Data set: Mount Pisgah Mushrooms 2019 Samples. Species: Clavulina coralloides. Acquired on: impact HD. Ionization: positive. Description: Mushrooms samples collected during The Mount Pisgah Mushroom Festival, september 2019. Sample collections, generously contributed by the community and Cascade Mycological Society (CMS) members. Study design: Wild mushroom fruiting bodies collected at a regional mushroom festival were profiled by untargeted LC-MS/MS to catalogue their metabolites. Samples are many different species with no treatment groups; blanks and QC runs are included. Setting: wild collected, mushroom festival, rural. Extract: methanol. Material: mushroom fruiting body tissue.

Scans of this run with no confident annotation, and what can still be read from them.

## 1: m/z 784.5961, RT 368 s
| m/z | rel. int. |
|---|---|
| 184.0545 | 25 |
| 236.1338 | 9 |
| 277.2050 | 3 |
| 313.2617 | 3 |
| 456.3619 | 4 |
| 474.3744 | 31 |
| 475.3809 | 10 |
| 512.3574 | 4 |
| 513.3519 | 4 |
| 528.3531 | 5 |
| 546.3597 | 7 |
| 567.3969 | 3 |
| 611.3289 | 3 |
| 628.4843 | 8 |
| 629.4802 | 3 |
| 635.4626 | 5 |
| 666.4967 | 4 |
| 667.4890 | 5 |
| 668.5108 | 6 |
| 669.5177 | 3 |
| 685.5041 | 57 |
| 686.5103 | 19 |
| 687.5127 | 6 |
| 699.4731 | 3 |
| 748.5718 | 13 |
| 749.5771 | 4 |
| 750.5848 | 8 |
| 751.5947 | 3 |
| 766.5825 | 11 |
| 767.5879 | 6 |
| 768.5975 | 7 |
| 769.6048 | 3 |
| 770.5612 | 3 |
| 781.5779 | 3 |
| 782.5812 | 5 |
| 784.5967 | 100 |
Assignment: Mass differences fit H2O to 766.5825, 2 H2O to 748.5718.

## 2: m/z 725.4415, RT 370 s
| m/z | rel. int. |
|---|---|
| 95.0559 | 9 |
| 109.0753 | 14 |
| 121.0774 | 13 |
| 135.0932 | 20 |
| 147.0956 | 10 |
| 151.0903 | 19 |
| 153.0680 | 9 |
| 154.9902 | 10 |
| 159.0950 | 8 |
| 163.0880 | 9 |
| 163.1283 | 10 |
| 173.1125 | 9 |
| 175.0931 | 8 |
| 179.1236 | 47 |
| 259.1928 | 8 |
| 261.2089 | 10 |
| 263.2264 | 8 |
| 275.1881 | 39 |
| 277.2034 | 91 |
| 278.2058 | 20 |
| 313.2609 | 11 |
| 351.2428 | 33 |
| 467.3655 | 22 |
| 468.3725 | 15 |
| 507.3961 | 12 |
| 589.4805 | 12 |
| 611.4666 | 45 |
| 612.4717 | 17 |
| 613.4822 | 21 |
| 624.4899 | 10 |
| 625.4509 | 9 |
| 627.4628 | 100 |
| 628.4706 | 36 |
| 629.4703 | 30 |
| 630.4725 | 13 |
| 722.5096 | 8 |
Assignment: Mass differences fit H3PO4 to 627.4628. Small ions: 109.0753 C6H9N2+.

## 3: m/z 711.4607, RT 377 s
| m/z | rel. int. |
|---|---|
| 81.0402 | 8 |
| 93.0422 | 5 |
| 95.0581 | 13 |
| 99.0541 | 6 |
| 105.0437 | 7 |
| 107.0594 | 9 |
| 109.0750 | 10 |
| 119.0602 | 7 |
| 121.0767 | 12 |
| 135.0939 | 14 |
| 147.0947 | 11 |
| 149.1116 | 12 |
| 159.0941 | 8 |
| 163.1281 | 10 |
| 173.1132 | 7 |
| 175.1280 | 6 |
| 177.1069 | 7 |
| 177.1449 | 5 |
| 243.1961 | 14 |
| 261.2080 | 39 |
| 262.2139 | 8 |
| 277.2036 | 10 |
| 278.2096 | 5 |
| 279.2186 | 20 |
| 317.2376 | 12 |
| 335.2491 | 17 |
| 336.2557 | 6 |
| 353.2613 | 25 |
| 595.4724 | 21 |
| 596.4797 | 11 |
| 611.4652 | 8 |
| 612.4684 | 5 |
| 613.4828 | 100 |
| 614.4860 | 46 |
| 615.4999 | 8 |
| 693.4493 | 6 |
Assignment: Mass differences fit H3PO4 to 613.4828. Small ions: 119.0602 C7H7N2+.

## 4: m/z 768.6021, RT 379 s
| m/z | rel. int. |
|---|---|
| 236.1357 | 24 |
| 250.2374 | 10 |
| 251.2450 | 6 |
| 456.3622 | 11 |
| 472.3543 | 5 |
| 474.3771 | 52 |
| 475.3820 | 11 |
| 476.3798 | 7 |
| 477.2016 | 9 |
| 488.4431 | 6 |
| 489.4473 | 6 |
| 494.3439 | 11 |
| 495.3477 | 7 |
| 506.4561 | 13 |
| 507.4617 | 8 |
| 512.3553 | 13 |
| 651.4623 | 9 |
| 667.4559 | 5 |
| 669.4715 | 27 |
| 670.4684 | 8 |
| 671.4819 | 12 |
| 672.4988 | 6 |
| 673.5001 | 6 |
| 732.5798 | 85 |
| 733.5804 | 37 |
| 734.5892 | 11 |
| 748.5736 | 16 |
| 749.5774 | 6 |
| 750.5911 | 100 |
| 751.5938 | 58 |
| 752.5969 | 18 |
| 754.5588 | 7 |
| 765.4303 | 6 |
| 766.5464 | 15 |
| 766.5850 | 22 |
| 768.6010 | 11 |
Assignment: Mass differences fit H2O to 750.5911, 2 H2O to 732.5798.

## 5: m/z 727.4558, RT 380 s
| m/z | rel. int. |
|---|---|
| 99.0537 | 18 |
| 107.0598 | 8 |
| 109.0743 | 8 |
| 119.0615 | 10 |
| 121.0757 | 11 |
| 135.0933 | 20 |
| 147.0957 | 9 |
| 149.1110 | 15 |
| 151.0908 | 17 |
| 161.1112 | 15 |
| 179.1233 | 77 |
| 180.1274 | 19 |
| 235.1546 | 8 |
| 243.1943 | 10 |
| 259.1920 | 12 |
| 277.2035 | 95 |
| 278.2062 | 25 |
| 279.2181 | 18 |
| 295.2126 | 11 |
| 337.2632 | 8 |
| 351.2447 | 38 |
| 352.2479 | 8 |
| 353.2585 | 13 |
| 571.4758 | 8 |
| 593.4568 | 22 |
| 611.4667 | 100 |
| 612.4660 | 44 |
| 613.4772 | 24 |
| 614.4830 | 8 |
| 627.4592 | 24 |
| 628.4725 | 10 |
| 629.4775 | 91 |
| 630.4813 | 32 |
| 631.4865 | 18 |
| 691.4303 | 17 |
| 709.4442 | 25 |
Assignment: Mass differences fit H2O to 709.4442, 2 H2O to 691.4303, H3PO4 to 629.4775. Small ions: 121.0757 C7H9N2+, 107.0598 C6H7N2+.

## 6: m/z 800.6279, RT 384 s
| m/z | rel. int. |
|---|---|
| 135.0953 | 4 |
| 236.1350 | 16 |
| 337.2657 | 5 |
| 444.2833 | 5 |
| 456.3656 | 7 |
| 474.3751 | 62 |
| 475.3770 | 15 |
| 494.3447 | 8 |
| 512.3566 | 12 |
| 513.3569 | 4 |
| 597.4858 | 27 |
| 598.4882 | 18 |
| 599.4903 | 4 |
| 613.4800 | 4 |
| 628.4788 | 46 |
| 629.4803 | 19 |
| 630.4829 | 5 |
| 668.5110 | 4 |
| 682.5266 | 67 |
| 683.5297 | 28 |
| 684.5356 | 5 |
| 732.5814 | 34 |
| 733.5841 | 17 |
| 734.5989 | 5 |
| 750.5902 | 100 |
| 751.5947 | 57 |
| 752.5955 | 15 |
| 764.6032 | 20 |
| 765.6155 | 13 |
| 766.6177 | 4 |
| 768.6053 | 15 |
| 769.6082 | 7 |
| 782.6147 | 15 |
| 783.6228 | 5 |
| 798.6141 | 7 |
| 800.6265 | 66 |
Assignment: Mass differences fit H2O to 782.6147, 2 H2O to 764.6032.

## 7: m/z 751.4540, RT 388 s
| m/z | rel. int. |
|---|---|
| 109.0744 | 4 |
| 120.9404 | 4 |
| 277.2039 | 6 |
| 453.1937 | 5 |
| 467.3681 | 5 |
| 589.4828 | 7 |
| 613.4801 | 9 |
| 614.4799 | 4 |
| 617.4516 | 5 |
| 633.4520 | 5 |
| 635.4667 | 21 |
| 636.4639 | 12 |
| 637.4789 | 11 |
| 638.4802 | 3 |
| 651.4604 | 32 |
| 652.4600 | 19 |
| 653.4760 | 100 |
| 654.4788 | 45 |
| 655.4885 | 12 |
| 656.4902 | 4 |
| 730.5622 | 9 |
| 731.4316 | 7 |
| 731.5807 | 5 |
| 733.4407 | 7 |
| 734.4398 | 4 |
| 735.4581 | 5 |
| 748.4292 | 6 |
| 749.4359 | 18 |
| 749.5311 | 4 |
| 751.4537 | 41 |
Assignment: A weak lead: PA 36:4;O2, C39H69O10P, [M+Na]+.

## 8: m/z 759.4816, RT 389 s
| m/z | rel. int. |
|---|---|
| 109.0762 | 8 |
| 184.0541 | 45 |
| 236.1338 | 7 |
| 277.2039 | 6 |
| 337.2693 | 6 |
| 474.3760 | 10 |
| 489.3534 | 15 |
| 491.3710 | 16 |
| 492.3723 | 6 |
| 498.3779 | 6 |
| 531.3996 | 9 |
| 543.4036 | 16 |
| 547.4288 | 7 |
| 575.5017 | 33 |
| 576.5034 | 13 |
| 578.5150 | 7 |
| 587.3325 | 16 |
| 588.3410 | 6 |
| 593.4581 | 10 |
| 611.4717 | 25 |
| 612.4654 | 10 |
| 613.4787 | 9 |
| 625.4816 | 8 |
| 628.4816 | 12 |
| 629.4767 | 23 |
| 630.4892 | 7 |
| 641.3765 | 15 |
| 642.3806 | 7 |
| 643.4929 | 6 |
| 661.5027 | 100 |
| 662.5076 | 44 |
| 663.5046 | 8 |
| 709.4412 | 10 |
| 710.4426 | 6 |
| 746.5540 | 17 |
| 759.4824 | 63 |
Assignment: Mass differences fit H3PO4 to 661.5027. Small ions: 109.0762 C6H9N2+.

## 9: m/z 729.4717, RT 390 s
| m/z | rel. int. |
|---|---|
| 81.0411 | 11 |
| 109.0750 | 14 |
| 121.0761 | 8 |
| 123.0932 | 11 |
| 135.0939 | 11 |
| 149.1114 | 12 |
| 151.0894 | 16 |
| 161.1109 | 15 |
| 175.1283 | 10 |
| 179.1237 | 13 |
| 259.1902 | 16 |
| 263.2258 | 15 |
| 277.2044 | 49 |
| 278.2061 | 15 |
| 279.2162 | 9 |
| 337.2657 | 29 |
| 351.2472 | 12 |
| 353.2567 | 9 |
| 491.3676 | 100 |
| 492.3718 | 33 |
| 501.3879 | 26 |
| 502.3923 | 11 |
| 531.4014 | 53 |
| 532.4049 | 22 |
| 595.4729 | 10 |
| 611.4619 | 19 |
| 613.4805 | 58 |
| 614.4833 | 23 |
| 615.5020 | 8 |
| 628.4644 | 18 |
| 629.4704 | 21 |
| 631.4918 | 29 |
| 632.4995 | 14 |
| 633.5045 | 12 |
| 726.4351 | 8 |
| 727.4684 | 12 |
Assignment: Tentative composition C39H70O10P+. This ion alone may not settle the call.

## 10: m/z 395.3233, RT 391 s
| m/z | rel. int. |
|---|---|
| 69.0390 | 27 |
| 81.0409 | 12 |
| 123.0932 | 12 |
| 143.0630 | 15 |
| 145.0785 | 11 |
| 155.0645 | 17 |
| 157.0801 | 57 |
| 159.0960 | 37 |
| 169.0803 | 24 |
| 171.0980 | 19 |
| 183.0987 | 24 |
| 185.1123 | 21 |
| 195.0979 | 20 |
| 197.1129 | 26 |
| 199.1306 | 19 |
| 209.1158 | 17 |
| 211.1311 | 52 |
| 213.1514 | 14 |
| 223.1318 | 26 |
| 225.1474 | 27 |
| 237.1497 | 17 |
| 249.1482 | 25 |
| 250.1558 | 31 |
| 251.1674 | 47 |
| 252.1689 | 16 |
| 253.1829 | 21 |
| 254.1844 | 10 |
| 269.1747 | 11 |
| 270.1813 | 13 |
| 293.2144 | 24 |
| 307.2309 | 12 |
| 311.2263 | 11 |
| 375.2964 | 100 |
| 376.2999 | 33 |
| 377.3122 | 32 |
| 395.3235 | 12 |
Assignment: Mass differences fit H2O to 377.3122.

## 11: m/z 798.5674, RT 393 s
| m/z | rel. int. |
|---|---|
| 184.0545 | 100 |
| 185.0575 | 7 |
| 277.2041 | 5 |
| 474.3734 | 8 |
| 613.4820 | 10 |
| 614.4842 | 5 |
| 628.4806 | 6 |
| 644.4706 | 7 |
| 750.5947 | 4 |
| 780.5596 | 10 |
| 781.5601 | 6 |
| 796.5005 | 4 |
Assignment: Tentative composition C44H81NO9P+. This ion alone may not settle the call. Much of the strong signal is not assigned to this ion.

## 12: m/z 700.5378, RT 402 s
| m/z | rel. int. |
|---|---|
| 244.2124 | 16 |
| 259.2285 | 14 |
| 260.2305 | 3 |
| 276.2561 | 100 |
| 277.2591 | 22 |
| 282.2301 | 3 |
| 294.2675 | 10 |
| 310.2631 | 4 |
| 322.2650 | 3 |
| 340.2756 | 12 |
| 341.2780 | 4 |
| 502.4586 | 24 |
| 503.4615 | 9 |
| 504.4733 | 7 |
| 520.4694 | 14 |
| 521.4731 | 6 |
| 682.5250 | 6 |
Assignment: Tentative composition C39H74NO9+. Much of the strong signal is not assigned to this ion.

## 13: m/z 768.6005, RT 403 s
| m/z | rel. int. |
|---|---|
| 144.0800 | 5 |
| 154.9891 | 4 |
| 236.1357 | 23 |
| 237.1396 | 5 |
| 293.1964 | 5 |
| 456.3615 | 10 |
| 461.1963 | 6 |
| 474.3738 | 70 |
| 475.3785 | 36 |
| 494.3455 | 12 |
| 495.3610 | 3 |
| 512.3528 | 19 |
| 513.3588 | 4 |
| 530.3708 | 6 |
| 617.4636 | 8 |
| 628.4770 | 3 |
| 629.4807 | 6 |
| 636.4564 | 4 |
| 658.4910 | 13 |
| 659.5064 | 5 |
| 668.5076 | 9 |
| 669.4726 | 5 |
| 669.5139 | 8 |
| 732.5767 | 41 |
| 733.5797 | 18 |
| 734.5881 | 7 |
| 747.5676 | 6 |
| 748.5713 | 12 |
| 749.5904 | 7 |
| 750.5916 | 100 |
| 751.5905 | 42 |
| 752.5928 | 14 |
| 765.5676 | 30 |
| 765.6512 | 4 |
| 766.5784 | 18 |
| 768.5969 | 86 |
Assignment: Mass differences fit 2 H2O to 732.5767. Small ions: 144.0800 C10H10N+.

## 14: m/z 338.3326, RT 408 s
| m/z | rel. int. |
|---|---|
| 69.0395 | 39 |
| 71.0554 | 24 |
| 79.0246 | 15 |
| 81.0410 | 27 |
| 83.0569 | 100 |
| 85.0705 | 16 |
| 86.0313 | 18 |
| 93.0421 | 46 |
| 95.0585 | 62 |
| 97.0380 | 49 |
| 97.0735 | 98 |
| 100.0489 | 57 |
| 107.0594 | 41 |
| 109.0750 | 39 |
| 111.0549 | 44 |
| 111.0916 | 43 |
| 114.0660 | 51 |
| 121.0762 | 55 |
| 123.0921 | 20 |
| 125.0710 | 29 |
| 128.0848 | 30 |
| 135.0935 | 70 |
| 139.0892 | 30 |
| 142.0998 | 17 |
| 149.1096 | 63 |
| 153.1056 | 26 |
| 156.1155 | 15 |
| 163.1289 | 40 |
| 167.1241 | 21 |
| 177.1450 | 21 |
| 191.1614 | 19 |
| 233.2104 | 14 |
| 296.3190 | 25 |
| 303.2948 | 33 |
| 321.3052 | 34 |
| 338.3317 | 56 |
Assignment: Mass differences fit NH3 to 321.3052, H2O + NH3 to 303.2948. Small ions: 125.0710 C6H9N2O+, 123.0921 C7H11N2+, 121.0762 C7H9N2+, 114.0660 C4H8N3O+, 111.0916 C6H11N2+, 111.0549 C5H7N2O+.

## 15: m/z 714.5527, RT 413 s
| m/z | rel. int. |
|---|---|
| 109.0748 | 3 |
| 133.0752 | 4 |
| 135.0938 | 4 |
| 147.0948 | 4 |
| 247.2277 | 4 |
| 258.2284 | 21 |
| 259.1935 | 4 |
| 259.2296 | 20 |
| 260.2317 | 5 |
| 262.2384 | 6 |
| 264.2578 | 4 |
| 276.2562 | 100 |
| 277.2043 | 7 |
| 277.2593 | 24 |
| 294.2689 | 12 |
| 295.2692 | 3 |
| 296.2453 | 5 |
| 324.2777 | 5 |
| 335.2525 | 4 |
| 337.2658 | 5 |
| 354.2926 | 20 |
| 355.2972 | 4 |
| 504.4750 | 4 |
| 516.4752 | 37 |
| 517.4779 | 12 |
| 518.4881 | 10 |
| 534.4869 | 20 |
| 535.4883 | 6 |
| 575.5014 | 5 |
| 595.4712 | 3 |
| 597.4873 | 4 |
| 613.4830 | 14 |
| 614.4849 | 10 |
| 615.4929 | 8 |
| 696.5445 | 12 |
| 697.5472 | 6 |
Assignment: Tentative composition C40H76NO9+. Much of the strong signal is not assigned to this ion.
